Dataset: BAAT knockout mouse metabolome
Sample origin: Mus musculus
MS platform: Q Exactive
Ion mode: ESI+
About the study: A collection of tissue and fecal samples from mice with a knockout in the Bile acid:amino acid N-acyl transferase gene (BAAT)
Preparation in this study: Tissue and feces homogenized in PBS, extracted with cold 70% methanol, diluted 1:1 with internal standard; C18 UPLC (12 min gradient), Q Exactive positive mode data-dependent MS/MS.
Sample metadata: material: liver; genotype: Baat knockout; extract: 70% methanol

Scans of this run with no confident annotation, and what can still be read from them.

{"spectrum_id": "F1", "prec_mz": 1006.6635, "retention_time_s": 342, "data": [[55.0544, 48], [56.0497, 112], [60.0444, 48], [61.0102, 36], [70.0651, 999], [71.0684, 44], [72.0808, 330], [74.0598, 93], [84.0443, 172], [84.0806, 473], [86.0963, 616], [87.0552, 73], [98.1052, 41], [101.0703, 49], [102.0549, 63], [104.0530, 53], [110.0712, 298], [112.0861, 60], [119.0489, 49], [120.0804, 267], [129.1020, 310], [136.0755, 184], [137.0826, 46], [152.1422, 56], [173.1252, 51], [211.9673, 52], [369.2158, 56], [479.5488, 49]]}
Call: Small ions: 136.0755 C8H10NO+, 112.0861 C5H10N3+, 110.0712 C5H8N3+, 102.0549 C4H8NO2+, 87.0552 C3H7N2O+, 86.0963 C5H12N+, 84.0806 C5H10N+, 84.0443 C4H6NO+, 74.0598 C3H8NO+, 72.0808 C4H10N+, 70.0651 C4H8N+, 56.0497 C3H6N+. Often a marker: 136.0755 (tyrosine immonium), 110.0712 (histidine immonium), 86.0963 (leucine or isoleucine immonium); isomers are possible.

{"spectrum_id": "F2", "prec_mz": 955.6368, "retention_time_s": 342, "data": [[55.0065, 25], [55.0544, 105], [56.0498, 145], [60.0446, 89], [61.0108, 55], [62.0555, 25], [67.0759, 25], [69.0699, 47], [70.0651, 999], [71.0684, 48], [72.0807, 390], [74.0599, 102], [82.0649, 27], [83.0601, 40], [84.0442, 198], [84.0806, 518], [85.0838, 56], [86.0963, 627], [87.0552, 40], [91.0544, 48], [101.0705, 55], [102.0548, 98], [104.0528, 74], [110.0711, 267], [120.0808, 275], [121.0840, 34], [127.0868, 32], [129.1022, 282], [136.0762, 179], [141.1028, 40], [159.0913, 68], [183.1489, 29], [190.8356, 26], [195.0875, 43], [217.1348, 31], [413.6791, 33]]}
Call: Small ions: 159.0913 C10H11N2+, 136.0762 C8H10NO+, 110.0711 C5H8N3+, 102.0548 C4H8NO2+, 101.0705 C4H9N2O+, 86.0963 C5H12N+, 84.0806 C5H10N+, 84.0442 C4H6NO+, 74.0599 C3H8NO+, 72.0807 C4H10N+, 70.0651 C4H8N+, 60.0446 C2H6NO+, 56.0498 C3H6N+, 55.0544 C4H7+. Often a marker: 136.0762 (tyrosine immonium), 110.0711 (histidine immonium), 86.0963 (leucine or isoleucine immonium); isomers are possible.

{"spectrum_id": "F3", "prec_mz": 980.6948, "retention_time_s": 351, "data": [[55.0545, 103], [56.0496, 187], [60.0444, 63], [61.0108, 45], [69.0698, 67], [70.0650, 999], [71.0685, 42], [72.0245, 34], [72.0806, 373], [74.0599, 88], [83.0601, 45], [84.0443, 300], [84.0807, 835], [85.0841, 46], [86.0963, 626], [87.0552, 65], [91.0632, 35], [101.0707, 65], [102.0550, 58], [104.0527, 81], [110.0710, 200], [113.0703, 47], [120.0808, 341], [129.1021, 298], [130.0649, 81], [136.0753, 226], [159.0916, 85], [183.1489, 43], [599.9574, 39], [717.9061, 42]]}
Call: Small ions: 159.0916 C10H11N2+, 130.0649 C9H8N+, 110.0710 C5H8N3+, 102.0550 C4H8NO2+, 101.0707 C4H9N2O+, 87.0552 C3H7N2O+, 86.0963 C5H12N+, 84.0807 C5H10N+, 84.0443 C4H6NO+, 74.0599 C3H8NO+, 72.0806 C4H10N+, 70.0650 C4H8N+, 69.0698 C5H9+, 60.0444 C2H6NO+, 56.0496 C3H6N+, 55.0545 C4H7+. Often a marker: 110.0710 (histidine immonium), 86.0963 (leucine or isoleucine immonium), 84.0807 (lysine or pipecolate immonium); isomers are possible.

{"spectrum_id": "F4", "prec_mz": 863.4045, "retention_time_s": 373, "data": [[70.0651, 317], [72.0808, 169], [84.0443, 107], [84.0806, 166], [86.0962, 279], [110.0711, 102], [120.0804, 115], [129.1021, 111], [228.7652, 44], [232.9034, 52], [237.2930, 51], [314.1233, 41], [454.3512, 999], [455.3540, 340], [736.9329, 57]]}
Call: Small ions: 110.0711 C5H8N3+, 86.0962 C5H12N+, 84.0806 C5H10N+, 84.0443 C4H6NO+, 72.0808 C4H10N+, 70.0651 C4H8N+. Often a marker: 86.0962 (leucine or isoleucine immonium), 84.0806 (lysine or pipecolate immonium), 70.0651 (proline immonium); isomers are possible.

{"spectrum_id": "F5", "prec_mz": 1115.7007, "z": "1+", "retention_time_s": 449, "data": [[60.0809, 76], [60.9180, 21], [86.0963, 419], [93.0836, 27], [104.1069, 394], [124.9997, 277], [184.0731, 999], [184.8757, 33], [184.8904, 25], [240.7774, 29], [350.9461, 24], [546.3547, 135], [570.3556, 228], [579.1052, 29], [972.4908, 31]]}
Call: Small ions: 104.1069 C5H14NO+, 86.0963 C5H12N+, 60.0809 C3H10N+. Often a marker: 104.1069 (choline); isomers are possible.

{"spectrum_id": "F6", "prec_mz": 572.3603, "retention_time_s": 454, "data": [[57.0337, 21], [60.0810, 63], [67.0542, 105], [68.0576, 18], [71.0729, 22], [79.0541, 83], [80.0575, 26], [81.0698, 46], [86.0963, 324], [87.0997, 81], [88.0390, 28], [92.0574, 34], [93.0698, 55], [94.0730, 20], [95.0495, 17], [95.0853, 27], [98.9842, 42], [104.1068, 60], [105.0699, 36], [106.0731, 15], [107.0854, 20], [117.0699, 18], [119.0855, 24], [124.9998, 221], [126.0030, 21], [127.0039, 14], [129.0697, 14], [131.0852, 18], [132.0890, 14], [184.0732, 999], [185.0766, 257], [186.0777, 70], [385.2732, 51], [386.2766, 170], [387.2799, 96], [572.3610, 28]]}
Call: Ion formula probably C30H53NO7P+. What was isolated is the M+2 isotope of that ion. Confidence 0.77.
